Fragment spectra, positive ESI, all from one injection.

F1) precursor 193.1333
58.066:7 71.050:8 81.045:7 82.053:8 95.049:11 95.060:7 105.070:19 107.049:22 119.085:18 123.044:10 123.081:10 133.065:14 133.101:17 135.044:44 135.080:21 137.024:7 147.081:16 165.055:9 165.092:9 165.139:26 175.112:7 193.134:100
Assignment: Best ion formula, uncertain: C11H17N2O+. Confidence 0.63. Elutes at 120 s.
Fragment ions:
58.066 C3H8N+
71.050 C4H7O+
81.045 C4H5N2+
95.049 C6H7O+
95.060 C5H7N2+
105.070 C8H9+
107.049 C7H7O+
119.085 C9H11+
123.081 C8H11O+
133.065 C9H9O+
133.101 C10H13+
135.080 C9H11O+
147.081 C10H11O+
165.139 C10H17N2+
193.134 C11H17N2O+ precursor

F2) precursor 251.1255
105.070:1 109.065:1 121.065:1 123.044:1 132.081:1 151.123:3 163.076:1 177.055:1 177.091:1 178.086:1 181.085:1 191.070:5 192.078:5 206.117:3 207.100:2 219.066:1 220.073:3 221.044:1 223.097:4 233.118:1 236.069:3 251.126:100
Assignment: Fragments with one fitting formula: 132.081 C9H10N+, 109.065 C7H9O+, 105.070 C8H9+. Elutes at 120 s.

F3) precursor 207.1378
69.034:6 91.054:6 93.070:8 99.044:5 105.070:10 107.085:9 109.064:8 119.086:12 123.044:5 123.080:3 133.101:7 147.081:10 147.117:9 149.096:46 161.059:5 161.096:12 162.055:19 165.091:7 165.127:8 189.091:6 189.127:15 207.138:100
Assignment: Ion C13H19O2+, likely [M+H]+ of C13H18O2; structure open. Confidence 0.78. Elutes at 121 s.
Fragment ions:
69.034 C4H5O+
91.054 C7H7+
93.070 C7H9+
99.044 C5H7O2+
105.070 C8H9+
107.085 C8H11+
109.064 C7H9O+
119.086 C9H11+
123.044 C7H7O2+
123.080 C8H11O+
133.101 C10H13+
147.081 C10H11O+
147.117 C11H15+
149.096 C10H13O+
161.096 C11H13O+
165.091 C10H13O2+
165.127 C11H17O+
189.127 C13H17O+
207.138 C13H19O2+ precursor
Possible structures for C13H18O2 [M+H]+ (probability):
4-Oxo-b-ionone, CC(=O)C=CC1=C(C)C(=O)CCC1(C)C (0.07)
CC1=CCC2(O1)C(C)=CC(=O)CC2(C)C (0.06)
3,5,5-trimethyl-4-[(E)-3-oxobut-1-enyl]cyclohex-3-en-1-one, CC(=O)C=CC1=C(C)CC(=O)CC1(C)C (0.05)
not listed (0.82)

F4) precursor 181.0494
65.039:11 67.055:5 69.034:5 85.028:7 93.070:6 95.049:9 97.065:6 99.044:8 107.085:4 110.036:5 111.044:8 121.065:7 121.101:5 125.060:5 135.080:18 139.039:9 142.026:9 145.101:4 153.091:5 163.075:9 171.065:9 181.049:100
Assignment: Composition C9H9O4+; not identified further. Confidence 1.00. Elutes at 123 s.
Fragment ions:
65.039 C5H5+
67.055 C5H7+
69.034 C4H5O+
85.028 C4H5O2+
93.070 C7H9+
95.049 C6H7O+
97.065 C6H9O+
99.044 C5H7O2+
110.036 C6H6O2+•
111.044 C6H7O2+
125.060 C7H9O2+
139.039 C7H7O3+
142.026 C6H6O4+•
181.049 C9H9O4+ precursor

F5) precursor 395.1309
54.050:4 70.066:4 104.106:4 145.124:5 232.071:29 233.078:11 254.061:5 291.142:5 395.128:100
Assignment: Losses from the precursor: C6H10O5 to 233.078. Fragments with one fitting formula: 70.066 C4H8N+. Elutes at 123 s.

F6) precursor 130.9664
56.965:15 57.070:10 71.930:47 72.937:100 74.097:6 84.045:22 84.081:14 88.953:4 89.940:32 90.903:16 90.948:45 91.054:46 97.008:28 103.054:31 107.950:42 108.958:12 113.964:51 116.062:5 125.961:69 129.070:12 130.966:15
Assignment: Likely inorganic or metal-containing ion. Confidence 0.80. Elutes at 125 s.

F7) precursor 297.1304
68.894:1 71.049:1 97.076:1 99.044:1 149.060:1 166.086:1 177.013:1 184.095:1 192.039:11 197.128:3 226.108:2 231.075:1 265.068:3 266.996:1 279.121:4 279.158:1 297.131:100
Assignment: Ion C13H22NaO6+, likely [M+Na]+ of C13H22O6; structure open. This scan alone may not settle the call. Confidence 0.89. Elutes at 126 s.
Fragment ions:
71.049 C4H7O+
99.044 C5H7O2+
149.060 C9H9O2+
279.121 C13H20NaO5+
297.131 C13H22NaO6+ precursor

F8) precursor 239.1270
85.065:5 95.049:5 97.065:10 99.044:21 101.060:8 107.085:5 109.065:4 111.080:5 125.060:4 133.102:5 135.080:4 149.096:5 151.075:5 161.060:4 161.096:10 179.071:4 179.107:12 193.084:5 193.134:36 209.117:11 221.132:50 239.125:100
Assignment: Losses from the precursor: CH2O to 209.117, C2H4O2 to 179.107. Fragments with one fitting formula: 149.096 C10H13O+, 135.080 C9H11O+, 133.102 C10H13+, 125.060 C7H9O2+, 111.080 C7H11O+, 109.065 C7H9O+, 107.085 C8H11+, 101.060 C5H9O2+, 99.044 C5H7O2+, 97.065 C6H9O+, 95.049 C6H7O+, 85.065 C5H9O+. Elutes at 126 s.

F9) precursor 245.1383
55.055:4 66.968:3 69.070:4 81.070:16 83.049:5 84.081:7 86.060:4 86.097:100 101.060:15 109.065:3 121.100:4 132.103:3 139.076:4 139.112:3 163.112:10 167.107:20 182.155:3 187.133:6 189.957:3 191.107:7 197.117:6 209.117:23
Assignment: Losses from the precursor: 2 H2O to 209.117. Fragments with one fitting formula: 167.107 C10H15O2+, 101.060 C5H9O2+, 86.097 C5H12N+, 84.081 C5H10N+, 81.070 C6H9+. Elutes at 127 s.

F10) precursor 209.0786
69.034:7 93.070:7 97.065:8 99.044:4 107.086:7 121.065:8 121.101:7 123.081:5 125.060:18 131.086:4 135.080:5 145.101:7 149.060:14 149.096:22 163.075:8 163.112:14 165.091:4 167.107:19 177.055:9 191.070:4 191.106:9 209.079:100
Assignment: Fragments with one fitting formula: 135.080 C9H11O+, 125.060 C7H9O2+, 123.081 C8H11O+, 107.086 C8H11+, 99.044 C5H7O2+, 97.065 C6H9O+, 93.070 C7H9+, 69.034 C4H5O+. Elutes at 127 s.

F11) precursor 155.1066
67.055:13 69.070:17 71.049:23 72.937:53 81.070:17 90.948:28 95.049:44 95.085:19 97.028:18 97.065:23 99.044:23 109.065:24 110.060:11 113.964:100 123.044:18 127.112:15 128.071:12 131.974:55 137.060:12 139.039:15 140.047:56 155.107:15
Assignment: Ion C9H15O2+, likely [M+H]+ of C9H14O2; structure open. Some main peaks are unassigned, so the spectrum may be mixed. Elutes at 128 s.

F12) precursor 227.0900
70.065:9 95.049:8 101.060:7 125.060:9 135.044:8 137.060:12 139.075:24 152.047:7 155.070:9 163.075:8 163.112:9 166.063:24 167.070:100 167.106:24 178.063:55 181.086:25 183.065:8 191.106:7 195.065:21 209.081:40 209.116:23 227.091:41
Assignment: Ion C11H15O5+, likely [M+H]+ of C11H14O5; structure open. Confidence 0.81. Elutes at 129 s.
Fragment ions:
95.049 C6H7O+
101.060 C5H9O2+
125.060 C7H9O2+
135.044 C8H7O2+
137.060 C8H9O2+
139.075 C8H11O2+
155.070 C8H11O3+
163.075 C10H11O2+
166.063 C9H10O3+•
167.070 C9H11O3+
178.063 C10H10O3+•
181.086 C10H13O3+
183.065 C9H11O4+
195.065 C10H11O4+
209.081 C11H13O4+
227.091 C11H15O5+ precursor

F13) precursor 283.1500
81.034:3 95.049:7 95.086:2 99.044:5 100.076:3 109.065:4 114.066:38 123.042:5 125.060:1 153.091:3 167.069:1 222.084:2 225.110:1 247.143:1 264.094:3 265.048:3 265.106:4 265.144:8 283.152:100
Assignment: Fragments with one fitting formula: 114.066 C4H8N3O+, 100.076 C5H10NO+, 99.044 C5H7O2+, 81.034 C5H5O+. Elutes at 130 s.

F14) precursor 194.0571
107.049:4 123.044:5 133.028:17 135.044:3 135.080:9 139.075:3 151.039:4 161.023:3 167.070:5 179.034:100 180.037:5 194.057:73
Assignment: Likely calcium adduct ion: CaC4H14N2O4+. Confidence 0.63. Elutes at 131 s.

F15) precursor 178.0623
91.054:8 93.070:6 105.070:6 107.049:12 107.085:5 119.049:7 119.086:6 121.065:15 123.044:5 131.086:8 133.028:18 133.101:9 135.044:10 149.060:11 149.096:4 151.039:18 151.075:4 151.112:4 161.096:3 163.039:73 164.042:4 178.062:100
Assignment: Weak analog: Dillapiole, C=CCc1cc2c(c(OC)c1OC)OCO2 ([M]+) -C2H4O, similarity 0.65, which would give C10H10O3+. Fragments with one fitting formula: 123.044 C7H7O2+, 121.065 C8H9O+, 107.049 C7H7O+, 105.070 C8H9+. Elutes at 132 s.

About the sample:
Source: Homo sapiens
MS platform: Q Exactive
Sample metadata: material: stool; extract: ethanol-water (9:1); method: C18 reverse phase, positive mode, Q Exactive; time: visit 2; treatment: baseline (normal sleep)
Data set: ONR Primary - Stool
Keywords: metabolomics, GNPS, Humans, Sleep
Repository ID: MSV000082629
